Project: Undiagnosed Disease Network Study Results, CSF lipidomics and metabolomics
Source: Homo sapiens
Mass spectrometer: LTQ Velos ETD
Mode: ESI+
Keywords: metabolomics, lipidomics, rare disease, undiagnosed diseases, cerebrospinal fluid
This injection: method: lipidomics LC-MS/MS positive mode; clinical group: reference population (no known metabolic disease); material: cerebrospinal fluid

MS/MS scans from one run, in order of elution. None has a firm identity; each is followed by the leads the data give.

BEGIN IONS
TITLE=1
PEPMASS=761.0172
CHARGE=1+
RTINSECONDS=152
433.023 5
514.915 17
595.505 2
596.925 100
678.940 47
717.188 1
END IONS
Reads as salt cluster ion (C18H27O18Na10+). This scan alone may not settle the call. Estimated probability 0.84.

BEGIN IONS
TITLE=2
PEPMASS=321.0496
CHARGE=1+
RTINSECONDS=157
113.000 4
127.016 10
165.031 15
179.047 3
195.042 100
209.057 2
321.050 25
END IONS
Formula candidates: C15H8F3N2O3+ (100% of fragment height); C8H19O9P2+ (100% of fragment height). Top candidate: [M+H]+ of C15H7F3N2O3. If C15H8F3N2O3+: fragment formulas: 195.042 C11H6F3+, 165.031 C7H5N2O3+, 127.016 C4H3N2O3+.

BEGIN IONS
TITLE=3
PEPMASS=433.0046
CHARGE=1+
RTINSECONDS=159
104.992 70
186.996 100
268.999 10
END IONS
Reads as salt cluster ion (C10H15O10Na6+). Estimated probability 0.87.
